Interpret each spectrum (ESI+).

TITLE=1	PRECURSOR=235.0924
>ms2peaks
56.050 (457) [C3H6N+];
57.071 (79) [C4H9+];
67.055 (20);
74.061 (46) [C3H8NO+];
81.070 (44) [C6H9+];
86.060 (43) [C4H8NO+];
86.097 (127) [C5H12N+];
88.040 (49) [C3H6NO2+];
91.055 (20);
93.070 (26);
95.086 (39);
102.055 (999) [C4H8NO2+];
105.070 (25);
107.086 (34);
114.055 (58) [C5H8NO2+];
119.086 (25);
132.065 (311) [C5H10NO3+];
143.082 (37);
160.060 (338) [C6H10NO4+ (loss of C2H5NO2)];
179.107 (49);
189.087 (179) [C7H13N2O4+ (loss of CH2O2)];
189.164 (21);
212.965 (24);
217.082 (141);
235.092 (472) [precursor]
Assignment: [M+H]+ of C8H14N2O6; best candidate, uncertain: Ethylenediaminetriacetic acid, O=C(O)CNCCN(CC(=O)O)CC(=O)O. Class: Carboxylic acids and derivatives. (p = 0.70). Elutes at 6.4 min.
Candidates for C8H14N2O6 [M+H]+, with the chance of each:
  0.70 Ethylenediaminetriacetic acid, O=C(O)CNCCN(CC(=O)O)CC(=O)O
  0.30 something else

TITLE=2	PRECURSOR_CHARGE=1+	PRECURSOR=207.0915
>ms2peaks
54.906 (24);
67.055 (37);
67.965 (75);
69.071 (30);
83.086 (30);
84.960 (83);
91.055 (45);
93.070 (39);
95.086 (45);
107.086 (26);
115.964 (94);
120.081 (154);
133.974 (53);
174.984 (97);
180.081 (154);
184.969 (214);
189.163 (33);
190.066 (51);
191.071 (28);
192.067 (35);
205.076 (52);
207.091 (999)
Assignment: Best ion formula, uncertain: C14H11N2+. Elutes at 6.4 min.

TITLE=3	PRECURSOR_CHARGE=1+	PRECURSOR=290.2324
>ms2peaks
57.071 (68) [C4H9+];
62.970 (29);
68.038 (34);
72.101 (31);
73.029 (701) [C3H5O2+];
86.060 (39) [C4H8NO+];
104.071 (42) [C4H10NO2+];
116.071 (82) [C5H10NO2+];
150.077 (50) [C5H12NO4+];
218.211 (50);
242.211 (115);
272.167 (32);
290.232 (999) [precursor]
Assignment: Best ion formula, uncertain: C15H32NO4+. (p = 0.70). Elutes at 6.4 min.

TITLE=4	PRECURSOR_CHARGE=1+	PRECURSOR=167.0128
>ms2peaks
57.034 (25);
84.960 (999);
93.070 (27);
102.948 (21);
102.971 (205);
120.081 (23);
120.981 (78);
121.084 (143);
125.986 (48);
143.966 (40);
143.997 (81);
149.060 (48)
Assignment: Likely inorganic or metal-containing ion. (p = 0.80). Elutes at 6.5 min.

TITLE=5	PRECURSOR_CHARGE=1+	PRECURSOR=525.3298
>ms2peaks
60.082 (84) [C3H10N+];
71.074 (20);
86.097 (333) [C5H12N+];
104.107 (25);
125.000 (221) [C2H6O4P+];
184.073 (999) [C5H15NO4P+];
525.330 (656) [precursor]
Assignment: Likely the lipid PC 16:1 (C24H46NO8P, [M+NH4]+). (p = 0.80). Elutes at 6.5 min.

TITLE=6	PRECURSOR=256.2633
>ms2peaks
55.055 (26) [C4H7+];
55.935 (13);
57.071 (71) [C4H9+];
67.055 (20) [C5H7+];
69.071 (21) [C5H9+];
71.086 (32) [C5H11+];
74.061 (25) [C3H8NO+];
81.070 (24) [C6H9+];
83.086 (19) [C6H11+];
85.029 (43);
85.101 (14) [C6H13+];
88.076 (124) [C4H10NO+];
93.037 (27);
95.086 (18) [C7H11+];
97.101 (16) [C7H13+];
102.092 (51) [C5H12NO+];
107.086 (13) [C8H11+];
109.101 (15) [C8H13+];
133.028 (12);
165.071 (12);
239.049 (12);
248.001 (12);
256.263 (999) [precursor]
Assignment: [M+H]+ of C16H33NO; probably Palmitamide, CCCCCCCCCCCCCCCC(N)=O or a near isomer. Class: Fatty Acyls. (p = 0.70). Elutes at 6.5 min.
Candidates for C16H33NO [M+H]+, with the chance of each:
  0.70 Palmitamide, CCCCCCCCCCCCCCCC(N)=O
  0.30 something else

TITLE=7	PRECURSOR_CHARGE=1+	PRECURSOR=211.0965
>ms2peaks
79.055 (21);
91.054 (22);
103.055 (20);
105.070 (110) [C8H9+];
128.951 (32);
135.080 (46) [C9H11O+ (loss of C2H4O3)];
146.961 (40);
147.117 (27);
150.067 (37);
151.075 (996) [C9H11O2+ (loss of C2H4O2)];
165.091 (881) [C10H13O2+ (loss of CH2O2)];
165.127 (22);
193.086 (999) [C11H13O3+ (loss of H2O)];
193.123 (35);
211.095 (72) [precursor]
Assignment: Tentatively 3-(3,5-dimethoxyphenyl)propanoic acid, COc1cc(CCC(=O)O)cc(OC)c1 or a related isomer (C11H14O4, [M+H]+). Class: Phenylpropanoic acids. (p = 0.50). Elutes at 6.5 min.
Candidates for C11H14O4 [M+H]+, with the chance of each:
  0.38 3-(3,5-dimethoxyphenyl)propanoic acid, COc1cc(CCC(=O)O)cc(OC)c1
  0.62 something else

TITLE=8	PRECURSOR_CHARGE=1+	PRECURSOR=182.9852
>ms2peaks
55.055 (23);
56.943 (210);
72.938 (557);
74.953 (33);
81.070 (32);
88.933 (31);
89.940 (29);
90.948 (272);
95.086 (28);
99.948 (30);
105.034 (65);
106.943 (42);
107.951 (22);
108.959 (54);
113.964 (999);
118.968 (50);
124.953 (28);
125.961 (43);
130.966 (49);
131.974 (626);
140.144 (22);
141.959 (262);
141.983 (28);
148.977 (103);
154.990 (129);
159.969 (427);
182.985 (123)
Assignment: Likely inorganic or metal-containing ion. (p = 0.80). Elutes at 6.5 min.

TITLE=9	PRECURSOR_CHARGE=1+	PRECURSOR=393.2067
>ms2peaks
91.054 (102) [C7H7+];
93.070 (120);
95.086 (159) [C7H11+];
105.070 (146) [C8H9+];
107.086 (281) [C8H11+];
119.086 (236) [C9H11+];
121.065 (302) [C8H9O+];
121.101 (131) [C9H13+];
131.085 (145) [C10H11+];
135.081 (242) [C9H11O+];
143.085 (104) [C11H11+];
147.080 (797) [C10H11O+];
149.096 (119) [C10H13O+];
159.081 (217) [C11H11O+];
161.096 (141) [C11H13O+];
171.080 (403) [C12H11O+];
173.096 (181) [C12H13O+];
185.096 (217) [C13H13O+];
199.112 (104) [C14H15O+];
211.111 (163);
222.104 (154);
223.112 (132);
235.112 (105);
237.127 (530);
239.143 (180) [C17H19O+];
263.143 (169) [C19H19O+];
277.160 (105);
279.175 (201) [C20H23O+];
291.174 (184);
309.183 (222);
319.169 (288);
325.180 (152) [C21H25O3+ (loss of CH5FO2)];
337.178 (463);
355.191 (917) [C22H27O4+ (loss of H3FO)];
373.201 (999);
393.207 (368) [precursor]
Assignment: Composition C22H30FO5+; not identified further. Class: Steroids and steroid derivatives. (p = 1.00). Elutes at 6.5 min.

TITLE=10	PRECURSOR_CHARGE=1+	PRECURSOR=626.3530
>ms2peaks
55.055 (62) [C4H7+];
67.055 (71) [C5H7+];
76.040 (345) [C2H6NO2+];
81.070 (126) [C6H9+];
93.070 (116) [C7H9+];
95.086 (101) [C7H11+];
105.070 (88) [C8H9+];
107.086 (154) [C8H11+];
109.101 (128) [C8H13+];
119.086 (137) [C9H11+];
121.101 (139) [C9H13+];
133.101 (139) [C10H13+];
135.117 (151) [C10H15+];
145.101 (98) [C11H13+];
147.117 (117) [C11H15+];
149.132 (76) [C11H17+];
158.081 (86) [C7H12NO3+];
159.117 (132) [C12H15+];
161.133 (138) [C12H17+];
171.117 (67) [C13H15+];
175.148 (79) [C13H19+];
201.163 (116);
211.148 (125);
213.164 (73) [C16H21+];
215.179 (158) [C16H23+];
225.164 (79) [C17H21+];
229.158 (105);
239.179 (81);
321.257 (230);
339.268 (325);
414.300 (510);
432.310 (495);
450.321 (999);
590.330 (231);
608.343 (332);
626.353 (589) [precursor]
Assignment: Tentatively Glycochenodeoxycholic acid 3-glucuronide, CC(CCC(=O)NCC(=O)O)C1CCC2C3C(O)CC4CC(OC5OC(C(=O)O)C(O)C(O)C5O)CCC4(C)C3CCC12C or a related isomer (C32H51NO11, [M+H]+). Class: Steroids and steroid derivatives. (p = 0.52). Elutes at 6.6 min.
Candidates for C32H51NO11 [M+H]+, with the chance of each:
  0.30 Glycochenodeoxycholic acid 3-glucuronide, CC(CCC(=O)NCC(=O)O)C1CCC2C3C(O)CC4CC(OC5OC(C(=O)O)C(O)C(O)C5O)CCC4(C)C3CCC12C
  0.04 CC(CCC(=O)NCC(=O)O)C1CCC2C3CCC4CC(OC5OC(C(=O)O)C(O)C(O)C5O)CCC4(C)C3CC(O)C12C (in silico)
  0.66 something else

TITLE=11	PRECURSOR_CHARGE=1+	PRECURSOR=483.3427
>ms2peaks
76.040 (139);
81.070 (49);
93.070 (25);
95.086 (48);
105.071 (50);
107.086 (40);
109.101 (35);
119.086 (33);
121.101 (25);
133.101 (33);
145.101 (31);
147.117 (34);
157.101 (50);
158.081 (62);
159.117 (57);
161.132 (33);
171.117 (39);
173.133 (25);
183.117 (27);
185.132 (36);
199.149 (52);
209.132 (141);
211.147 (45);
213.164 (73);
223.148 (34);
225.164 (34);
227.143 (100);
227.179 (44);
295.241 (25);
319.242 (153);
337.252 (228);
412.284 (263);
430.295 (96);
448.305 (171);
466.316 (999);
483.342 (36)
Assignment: Composition C26H47N2O6+; not identified further. Elutes at 6.6 min.

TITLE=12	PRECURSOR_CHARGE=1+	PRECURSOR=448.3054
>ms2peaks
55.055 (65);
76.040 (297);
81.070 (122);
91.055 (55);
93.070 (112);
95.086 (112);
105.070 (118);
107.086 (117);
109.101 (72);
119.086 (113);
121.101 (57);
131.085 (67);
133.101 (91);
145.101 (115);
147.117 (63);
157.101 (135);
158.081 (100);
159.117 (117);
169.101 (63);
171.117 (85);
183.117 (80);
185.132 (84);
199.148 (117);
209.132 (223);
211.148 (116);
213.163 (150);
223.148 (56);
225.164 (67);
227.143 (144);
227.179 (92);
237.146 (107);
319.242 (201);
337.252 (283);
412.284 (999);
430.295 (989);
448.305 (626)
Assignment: Composition C26H42NO5+; not identified further. Elutes at 6.6 min.

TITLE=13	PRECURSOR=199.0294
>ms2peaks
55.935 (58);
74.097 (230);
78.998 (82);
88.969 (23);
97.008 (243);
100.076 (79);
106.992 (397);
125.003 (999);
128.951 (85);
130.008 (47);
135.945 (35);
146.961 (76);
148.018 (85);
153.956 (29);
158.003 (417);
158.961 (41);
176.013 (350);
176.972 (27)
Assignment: Formula: undetermined. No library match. Elutes at 6.6 min.

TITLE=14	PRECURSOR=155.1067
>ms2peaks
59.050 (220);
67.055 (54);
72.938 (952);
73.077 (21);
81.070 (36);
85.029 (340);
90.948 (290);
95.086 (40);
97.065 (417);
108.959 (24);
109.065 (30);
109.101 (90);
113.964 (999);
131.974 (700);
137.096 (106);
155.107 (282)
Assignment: Likely formula C9H14O2 ([M+H]+, ion C9H15O2+). Much of the strong signal is not assigned to this ion. Elutes at 6.6 min.

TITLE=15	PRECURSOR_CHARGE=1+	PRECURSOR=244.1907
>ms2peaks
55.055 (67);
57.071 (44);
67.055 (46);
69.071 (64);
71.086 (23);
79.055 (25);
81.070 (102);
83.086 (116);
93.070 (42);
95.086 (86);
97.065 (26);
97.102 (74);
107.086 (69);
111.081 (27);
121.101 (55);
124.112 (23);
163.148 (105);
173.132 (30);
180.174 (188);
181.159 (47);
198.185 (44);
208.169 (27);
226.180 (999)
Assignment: Likely formula C13H25NO3 ([M+H]+, ion C13H26NO3+). Elutes at 6.6 min.

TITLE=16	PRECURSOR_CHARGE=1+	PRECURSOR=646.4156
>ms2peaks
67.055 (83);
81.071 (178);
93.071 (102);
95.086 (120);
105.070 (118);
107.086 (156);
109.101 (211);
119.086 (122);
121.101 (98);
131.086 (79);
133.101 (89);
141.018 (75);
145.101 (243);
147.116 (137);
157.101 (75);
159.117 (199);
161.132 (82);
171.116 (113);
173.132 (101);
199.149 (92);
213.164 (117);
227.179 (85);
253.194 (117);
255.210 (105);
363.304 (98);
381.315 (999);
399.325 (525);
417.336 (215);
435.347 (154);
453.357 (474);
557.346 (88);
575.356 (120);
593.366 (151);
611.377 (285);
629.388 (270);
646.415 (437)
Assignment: Likely formula C33H56O11 ([M+NH4]+, ion C33H60NO11+). Elutes at 6.6 min.

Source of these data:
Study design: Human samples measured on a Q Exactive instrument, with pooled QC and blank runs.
This injection: method: Q Exactive; run type: pooled QC
Title: data grenoble-08-06-2020-blabla
Tags: chu
MassIVE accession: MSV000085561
